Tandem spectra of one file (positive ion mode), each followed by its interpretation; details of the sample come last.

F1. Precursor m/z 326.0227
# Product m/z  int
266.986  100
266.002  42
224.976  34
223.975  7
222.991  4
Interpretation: Reads as inorganic or metal-containing ion. Retention time: 86.5 min.

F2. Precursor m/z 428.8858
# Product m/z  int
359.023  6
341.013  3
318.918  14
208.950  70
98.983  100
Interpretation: Reads as inorganic or metal-containing ion. Retention time: 84.6 min.

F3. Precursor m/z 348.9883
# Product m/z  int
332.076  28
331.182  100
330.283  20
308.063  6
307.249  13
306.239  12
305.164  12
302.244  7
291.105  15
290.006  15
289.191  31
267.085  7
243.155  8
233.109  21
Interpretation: Reads as inorganic or metal-containing ion. A better scan would help confirm this. Retention time: 84.5 min.

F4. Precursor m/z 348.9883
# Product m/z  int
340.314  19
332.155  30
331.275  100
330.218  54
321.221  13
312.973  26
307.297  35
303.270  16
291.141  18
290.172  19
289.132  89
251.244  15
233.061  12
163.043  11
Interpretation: Reads as inorganic or metal-containing ion. A better scan would help confirm this. Retention time: 86.8 min.

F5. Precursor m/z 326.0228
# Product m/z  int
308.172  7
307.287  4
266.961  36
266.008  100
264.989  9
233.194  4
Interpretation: Reads as inorganic or metal-containing ion. A better scan would help confirm this. Retention time: 85.4 min.

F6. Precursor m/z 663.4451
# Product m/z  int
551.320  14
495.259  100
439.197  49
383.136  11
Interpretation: Formula candidates: C38H63O9+, score 0.30. Retention time: 83.7 min.

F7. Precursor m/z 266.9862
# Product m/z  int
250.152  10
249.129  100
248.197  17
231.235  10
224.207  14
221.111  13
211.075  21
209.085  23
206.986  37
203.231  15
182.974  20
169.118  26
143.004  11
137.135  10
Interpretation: Reads as inorganic or metal-containing ion. A better scan would help confirm this. Retention time: 86.5 min.

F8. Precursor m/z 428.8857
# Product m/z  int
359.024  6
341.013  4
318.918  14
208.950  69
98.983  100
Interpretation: Reads as inorganic or metal-containing ion. Retention time: 83.5 min.

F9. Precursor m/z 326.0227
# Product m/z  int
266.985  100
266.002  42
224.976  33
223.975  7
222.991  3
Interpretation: Reads as inorganic or metal-containing ion. Retention time: 84.2 min.

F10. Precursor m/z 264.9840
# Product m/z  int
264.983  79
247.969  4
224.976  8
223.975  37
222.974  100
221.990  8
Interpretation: Reads as inorganic or metal-containing ion. Retention time: 84.4 min.

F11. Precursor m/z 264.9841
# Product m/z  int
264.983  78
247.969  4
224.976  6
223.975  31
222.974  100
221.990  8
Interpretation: Reads as inorganic or metal-containing ion. Retention time: 86.6 min.

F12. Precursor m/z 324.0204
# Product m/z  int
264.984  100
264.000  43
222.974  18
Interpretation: Formula candidates: C10H14NO7S2+, score 0.31. Losses from the precursor: C2H4O2 to 264.000. Retention time: 85.6 min.

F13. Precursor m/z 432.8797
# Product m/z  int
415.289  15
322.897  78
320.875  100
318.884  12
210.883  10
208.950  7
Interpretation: Reads as inorganic or metal-containing ion. A better scan would help confirm this. Retention time: 85.0 min.

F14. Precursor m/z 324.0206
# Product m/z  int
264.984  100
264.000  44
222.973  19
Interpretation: Formula candidates: C10H14NO7S2+, score 0.31. Losses from the precursor: C2H4O2 to 264.000. Retention time: 83.3 min.

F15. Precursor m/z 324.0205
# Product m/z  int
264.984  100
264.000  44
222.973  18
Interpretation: Reads as inorganic or metal-containing ion. A better scan would help confirm this. Retention time: 86.6 min.

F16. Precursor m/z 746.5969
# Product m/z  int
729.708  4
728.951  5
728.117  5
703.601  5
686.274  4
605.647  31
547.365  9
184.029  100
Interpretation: Formula candidates: C42H86NO5P2+, score 0.08. Retention time: 83.7 min.

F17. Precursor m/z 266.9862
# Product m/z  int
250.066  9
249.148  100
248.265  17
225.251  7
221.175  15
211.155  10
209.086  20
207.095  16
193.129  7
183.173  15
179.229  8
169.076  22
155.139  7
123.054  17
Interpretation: Reads as inorganic or metal-containing ion. A better scan would help confirm this. Retention time: 85.3 min.

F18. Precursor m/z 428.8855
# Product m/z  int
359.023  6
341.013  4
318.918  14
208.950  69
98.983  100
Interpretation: Reads as inorganic or metal-containing ion. Retention time: 85.7 min.

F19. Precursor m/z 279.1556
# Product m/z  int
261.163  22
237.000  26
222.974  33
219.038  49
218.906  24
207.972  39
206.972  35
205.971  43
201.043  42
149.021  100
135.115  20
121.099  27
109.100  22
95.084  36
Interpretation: Not annotated. Retention time: 86.6 min.

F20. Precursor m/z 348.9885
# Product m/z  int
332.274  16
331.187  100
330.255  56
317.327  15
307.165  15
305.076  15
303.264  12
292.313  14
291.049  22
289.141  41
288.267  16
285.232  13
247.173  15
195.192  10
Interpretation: Reads as inorganic or metal-containing ion. A better scan would help confirm this. Retention time: 83.4 min.

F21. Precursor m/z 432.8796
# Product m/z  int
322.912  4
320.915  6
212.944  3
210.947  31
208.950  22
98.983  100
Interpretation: Reads as inorganic or metal-containing ion. Retention time: 86.1 min.

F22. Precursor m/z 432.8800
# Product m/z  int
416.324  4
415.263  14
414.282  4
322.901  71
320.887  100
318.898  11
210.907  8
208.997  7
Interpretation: Reads as inorganic or metal-containing ion. A better scan would help confirm this. Retention time: 83.9 min.

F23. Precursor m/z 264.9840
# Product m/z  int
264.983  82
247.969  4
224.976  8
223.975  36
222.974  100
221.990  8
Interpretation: Reads as inorganic or metal-containing ion. Retention time: 85.6 min.

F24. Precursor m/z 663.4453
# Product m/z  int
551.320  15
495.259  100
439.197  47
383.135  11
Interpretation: Formula candidates: C38H63O9+, score 0.51. If right, neutral C38H62O9, [M+H]+. Assuming C38H63O9+: peaks explained: 551.320 C30H47O9+, 495.259 C26H39O9+, 439.197 C22H31O9+, 383.135 C18H23O9+. Retention time: 85.9 min.

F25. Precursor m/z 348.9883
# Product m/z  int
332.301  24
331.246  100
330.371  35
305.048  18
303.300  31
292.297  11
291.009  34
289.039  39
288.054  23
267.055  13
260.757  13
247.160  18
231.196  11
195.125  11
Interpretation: Reads as inorganic or metal-containing ion. A better scan would help confirm this. Retention time: 85.8 min.

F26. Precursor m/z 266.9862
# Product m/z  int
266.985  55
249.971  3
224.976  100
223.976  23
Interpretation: Reads as inorganic or metal-containing ion. Retention time: 84.2 min.

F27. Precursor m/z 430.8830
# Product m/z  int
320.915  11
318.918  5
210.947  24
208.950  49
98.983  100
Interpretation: Reads as inorganic or metal-containing ion. Retention time: 84.7 min.

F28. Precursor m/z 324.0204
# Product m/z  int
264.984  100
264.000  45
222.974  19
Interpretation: Reads as inorganic or metal-containing ion. A better scan would help confirm this. Retention time: 84.4 min.

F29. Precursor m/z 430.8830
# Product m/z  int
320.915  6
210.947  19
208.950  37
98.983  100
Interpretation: Reads as inorganic or metal-containing ion. Retention time: 83.6 min.

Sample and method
Organism: Homo sapiens
Mass spectrometer: LTQ Orbitrap Velos
Method: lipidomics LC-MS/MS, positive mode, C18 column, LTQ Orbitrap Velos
Strain: Calu-3
Extract: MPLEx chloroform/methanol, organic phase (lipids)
Treatment: mock infection
Material: cultured lung cells, lipid extract
Time: 24 h
Title: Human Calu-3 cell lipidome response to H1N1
